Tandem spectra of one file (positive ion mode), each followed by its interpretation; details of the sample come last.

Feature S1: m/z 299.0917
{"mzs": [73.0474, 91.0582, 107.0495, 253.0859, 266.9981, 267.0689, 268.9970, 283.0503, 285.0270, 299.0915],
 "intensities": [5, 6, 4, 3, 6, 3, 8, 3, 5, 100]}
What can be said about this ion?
Fragments with one fitting formula: 107.0495 C7H7O+. Retention time: 135 s.

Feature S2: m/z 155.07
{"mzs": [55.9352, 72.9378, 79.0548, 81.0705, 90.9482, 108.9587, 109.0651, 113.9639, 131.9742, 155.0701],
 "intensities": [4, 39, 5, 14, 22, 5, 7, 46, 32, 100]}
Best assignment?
Fragments with one fitting formula: 109.0651 C7H9O+, 81.0705 C6H9+, 79.0548 C6H7+. Retention time: 137 s.

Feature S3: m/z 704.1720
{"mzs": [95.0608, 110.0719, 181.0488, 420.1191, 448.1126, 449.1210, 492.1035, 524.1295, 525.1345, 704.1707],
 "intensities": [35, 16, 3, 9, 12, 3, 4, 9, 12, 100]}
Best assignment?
Fragments with one fitting formula: 110.0719 C5H8N3+, 95.0608 C5H7N2+. Retention time: 141 s.

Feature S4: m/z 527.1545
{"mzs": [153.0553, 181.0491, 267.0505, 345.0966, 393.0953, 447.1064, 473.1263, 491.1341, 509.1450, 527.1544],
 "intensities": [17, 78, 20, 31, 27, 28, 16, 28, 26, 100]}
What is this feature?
Fragments with one fitting formula: 153.0553 C8H9O3+. Retention time: 150 s.

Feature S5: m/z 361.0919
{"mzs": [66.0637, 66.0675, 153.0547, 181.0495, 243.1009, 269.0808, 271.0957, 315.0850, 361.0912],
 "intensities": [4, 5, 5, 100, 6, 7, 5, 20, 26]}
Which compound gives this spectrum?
The ion at 181.0495 would be the monomer if this is a proton-bound dimer. Fragments with one fitting formula: 153.0547 C8H9O3+. Retention time: 154 s.

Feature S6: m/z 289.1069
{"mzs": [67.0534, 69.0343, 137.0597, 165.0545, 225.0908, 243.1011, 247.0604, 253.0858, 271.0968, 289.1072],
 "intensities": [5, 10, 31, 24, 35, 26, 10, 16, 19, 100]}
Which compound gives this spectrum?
Not annotated. Retention time: 158 s.

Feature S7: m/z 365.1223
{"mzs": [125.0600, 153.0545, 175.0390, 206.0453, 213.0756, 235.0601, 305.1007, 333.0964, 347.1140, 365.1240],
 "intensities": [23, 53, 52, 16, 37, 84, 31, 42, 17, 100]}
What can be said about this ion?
Reads as calcium adduct ion (CaC10H26N2O8Na+). (p = 0.51). Retention time: 165 s.

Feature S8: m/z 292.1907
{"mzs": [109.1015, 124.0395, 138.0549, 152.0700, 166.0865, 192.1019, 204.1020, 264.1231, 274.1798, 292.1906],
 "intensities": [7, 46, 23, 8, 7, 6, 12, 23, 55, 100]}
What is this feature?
Fragments with one fitting formula: 166.0865 C9H12NO2+, 138.0549 C7H8NO2+, 124.0395 C6H6NO2+, 109.1015 C8H13+. Retention time: 171 s.

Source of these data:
Source: Epicoccum nigrum
Mass spectrometer: Q Exactive Plus
Preparation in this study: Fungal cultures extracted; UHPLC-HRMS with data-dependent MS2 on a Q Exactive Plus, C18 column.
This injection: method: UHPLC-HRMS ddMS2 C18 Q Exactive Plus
Study: environmental fungi dataset 01
